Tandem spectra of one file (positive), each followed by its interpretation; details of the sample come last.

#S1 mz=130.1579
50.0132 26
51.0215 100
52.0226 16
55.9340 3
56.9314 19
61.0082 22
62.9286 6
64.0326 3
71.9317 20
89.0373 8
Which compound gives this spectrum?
Ion formula probably C8H20N+. This scan alone may not settle the call. Eluted at 0.9 min.

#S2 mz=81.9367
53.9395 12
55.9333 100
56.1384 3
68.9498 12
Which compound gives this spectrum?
Reads as inorganic or metal-containing ion. This scan alone may not settle the call. Estimated probability 0.78. Eluted at 0.1 min.

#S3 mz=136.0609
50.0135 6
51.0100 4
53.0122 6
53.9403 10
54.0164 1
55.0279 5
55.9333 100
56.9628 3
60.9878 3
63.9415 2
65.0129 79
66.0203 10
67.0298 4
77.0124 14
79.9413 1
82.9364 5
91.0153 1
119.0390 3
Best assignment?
Ion formula probably C5H6N5+. Some main peaks are unassigned, so the spectrum may be mixed. Eluted at 0.8 min.

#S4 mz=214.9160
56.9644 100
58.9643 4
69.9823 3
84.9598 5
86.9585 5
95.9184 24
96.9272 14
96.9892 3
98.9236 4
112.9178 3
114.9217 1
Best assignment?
Reads as inorganic or metal-containing ion. Estimated probability 0.80. Eluted at 0.3 min.

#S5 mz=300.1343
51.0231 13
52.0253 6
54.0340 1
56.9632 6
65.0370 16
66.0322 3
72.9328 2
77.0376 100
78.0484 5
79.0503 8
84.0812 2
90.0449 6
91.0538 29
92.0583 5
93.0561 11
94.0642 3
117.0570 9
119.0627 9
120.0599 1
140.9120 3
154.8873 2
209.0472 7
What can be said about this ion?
C16H18N3O3+; most likely C16H17N3O3 as [M+H]+. No structure assigned. Estimated probability 0.75. Eluted at 0.7 min.
Assigned peaks: m/z 51.0231 C4H3+; m/z 65.0370 C5H5+; m/z 77.0376 C6H5+; m/z 91.0538 C7H7+

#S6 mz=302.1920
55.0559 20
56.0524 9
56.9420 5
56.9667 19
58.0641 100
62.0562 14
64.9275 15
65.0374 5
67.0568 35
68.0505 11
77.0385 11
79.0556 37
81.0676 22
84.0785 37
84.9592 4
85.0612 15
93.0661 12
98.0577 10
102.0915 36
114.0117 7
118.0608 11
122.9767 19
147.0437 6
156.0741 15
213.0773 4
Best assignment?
Ion formula probably C15H28NO5+. This scan alone may not settle the call. Eluted at 0.7 min.

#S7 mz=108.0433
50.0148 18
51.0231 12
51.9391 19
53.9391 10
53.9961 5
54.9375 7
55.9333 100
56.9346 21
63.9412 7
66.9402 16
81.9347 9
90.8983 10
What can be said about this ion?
Composition C6H6NO+; not identified further. This scan alone may not settle the call. Some main peaks are unassigned, so the spectrum may be mixed. Eluted at 0.4 min.

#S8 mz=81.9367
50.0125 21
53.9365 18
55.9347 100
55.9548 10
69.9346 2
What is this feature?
Reads as inorganic or metal-containing ion. Estimated probability 0.80. Eluted at 0.4 min.

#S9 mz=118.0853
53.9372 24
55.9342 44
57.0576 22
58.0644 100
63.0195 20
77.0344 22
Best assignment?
Ion formula probably C5H12NO2+. Likely class: Carboxylic acids and derivatives. Estimated probability 0.85. Eluted at 0.5 min.
Assigned peaks: m/z 58.0644 C3H8N+ loss of C2H4O2

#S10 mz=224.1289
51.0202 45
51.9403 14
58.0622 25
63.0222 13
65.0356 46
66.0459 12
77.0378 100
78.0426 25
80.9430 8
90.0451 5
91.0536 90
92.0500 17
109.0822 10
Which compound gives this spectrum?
Composition C12H18NO3+; not identified further. This scan alone may not settle the call. Estimated probability 0.90. Eluted at 0.7 min.
Assigned peaks: m/z 63.0222 C5H3+ loss of C7H15NO3; m/z 77.0378 C6H5+ loss of C6H13NO3; m/z 91.0536 C7H7+ loss of C5H11NO3; m/z 92.0500 C6H6N+ loss of C6H12O3

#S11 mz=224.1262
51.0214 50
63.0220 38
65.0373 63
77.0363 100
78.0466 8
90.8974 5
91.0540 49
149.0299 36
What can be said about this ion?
Composition C12H18NO3+; not identified further. This scan alone may not settle the call. Estimated probability 0.93. Eluted at 0.2 min.
Assigned peaks: m/z 51.0214 C4H3+ loss of C8H15NO3; m/z 63.0220 C5H3+ loss of C7H15NO3; m/z 65.0373 C5H5+ loss of C7H13NO3; m/z 91.0540 C7H7+ loss of C5H11NO3

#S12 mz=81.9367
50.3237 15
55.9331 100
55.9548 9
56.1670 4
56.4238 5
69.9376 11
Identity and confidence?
Reads as inorganic or metal-containing ion. Estimated probability 0.80. Eluted at 0.6 min.

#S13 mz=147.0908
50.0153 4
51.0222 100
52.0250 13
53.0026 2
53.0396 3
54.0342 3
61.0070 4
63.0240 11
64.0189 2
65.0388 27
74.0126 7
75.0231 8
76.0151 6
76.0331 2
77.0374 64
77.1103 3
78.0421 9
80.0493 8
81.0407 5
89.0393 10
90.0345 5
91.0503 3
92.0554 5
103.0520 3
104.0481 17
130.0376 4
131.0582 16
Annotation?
[M+H]+ of C9H10N2, probably Dimethylbenzimidazole, Cc1cc2nc[nH]c2cc1C. Estimated probability 0.72. Eluted at 0.9 min.
Assigned peaks: m/z 51.0222 C4H3+ loss of C5H8N2; m/z 63.0240 C5H3+ loss of C4H8N2; m/z 65.0388 C5H5+ loss of C4H6N2; m/z 77.0374 C6H5+ phenyl; m/z 80.0493 C5H6N+ loss of C4H5N; m/z 89.0393 C7H5+ loss of C2H6N2; m/z 90.0345 C6H4N+ loss of C3H7N; m/z 104.0481 C7H6N+ loss of C2H5N
Ranked candidates for C9H10N2 [M+H]+: Dimethylbenzimidazole, Cc1cc2nc[nH]c2cc1C, p=72%; not listed, p=28%

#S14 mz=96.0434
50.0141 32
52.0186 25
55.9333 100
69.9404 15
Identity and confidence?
Ion formula probably C5H6NO+. Some main peaks are unassigned, so the spectrum may be mixed. Eluted at 0.4 min.

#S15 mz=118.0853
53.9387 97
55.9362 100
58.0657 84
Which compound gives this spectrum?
Ion formula probably C5H12NO2+. Some main peaks are unassigned, so the spectrum may be mixed. Eluted at 0.4 min.

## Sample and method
Source: Antarctic bacteria
MS platform: Agilent QTOF
Medium: ISP4
Dataset: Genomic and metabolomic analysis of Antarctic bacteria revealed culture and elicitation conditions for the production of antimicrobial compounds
